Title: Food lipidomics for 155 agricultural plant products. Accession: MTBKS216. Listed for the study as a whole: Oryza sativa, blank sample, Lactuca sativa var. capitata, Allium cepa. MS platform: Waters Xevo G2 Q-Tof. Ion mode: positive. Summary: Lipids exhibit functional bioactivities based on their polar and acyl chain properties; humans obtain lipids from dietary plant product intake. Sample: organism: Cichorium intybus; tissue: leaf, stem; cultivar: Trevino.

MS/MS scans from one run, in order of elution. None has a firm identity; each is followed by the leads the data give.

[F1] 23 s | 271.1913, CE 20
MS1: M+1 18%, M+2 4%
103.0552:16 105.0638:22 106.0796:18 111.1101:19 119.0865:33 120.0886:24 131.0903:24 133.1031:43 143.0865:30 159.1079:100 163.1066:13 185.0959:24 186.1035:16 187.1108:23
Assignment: No confident match or formula.

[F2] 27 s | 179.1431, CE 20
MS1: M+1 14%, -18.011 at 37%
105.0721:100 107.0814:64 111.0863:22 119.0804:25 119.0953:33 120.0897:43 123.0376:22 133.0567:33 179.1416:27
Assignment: Tentative composition C12H19O+. This scan alone may not settle the call. Some main peaks are unassigned, so the spectrum may be mixed.

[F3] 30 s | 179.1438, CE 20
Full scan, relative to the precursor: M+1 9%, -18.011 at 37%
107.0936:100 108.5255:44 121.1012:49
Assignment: Tentative composition C12H19O+. This scan alone may not settle the call. Some main peaks are unassigned, so the spectrum may be mixed.

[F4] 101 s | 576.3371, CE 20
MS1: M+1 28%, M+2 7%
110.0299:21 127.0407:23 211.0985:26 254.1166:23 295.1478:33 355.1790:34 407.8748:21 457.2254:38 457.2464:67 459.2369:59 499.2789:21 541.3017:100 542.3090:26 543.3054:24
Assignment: Neutral losses: H2O + NH3 to 541.3017.

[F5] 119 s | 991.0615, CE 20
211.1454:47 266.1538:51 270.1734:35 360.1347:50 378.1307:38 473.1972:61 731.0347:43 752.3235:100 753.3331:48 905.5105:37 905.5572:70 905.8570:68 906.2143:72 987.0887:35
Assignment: Likely multiply charged ion. This ion alone may not settle the call. Estimated probability 0.90. The spectrum may be mixed.

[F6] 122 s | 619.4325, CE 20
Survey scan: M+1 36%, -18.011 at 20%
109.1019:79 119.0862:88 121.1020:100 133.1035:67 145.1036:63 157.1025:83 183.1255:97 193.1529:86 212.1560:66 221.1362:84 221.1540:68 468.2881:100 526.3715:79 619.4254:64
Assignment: Fragments with one fitting formula: 121.1020 C9H13+, 119.0862 C9H11+, 109.1019 C8H13+.

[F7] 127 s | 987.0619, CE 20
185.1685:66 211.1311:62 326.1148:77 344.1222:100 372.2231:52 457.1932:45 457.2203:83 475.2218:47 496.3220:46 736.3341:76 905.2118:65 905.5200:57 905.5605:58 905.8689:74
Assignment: Likely multiply charged ion. This ion alone may not settle the call. Estimated probability 0.90. The spectrum may be mixed.

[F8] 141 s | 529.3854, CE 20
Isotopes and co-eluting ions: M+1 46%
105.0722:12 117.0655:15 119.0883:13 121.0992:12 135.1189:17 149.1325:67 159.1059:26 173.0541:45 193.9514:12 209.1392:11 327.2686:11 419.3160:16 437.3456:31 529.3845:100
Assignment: Fragments with one fitting formula: 149.1325 C11H17+, 117.0655 C4H9N2O2+.
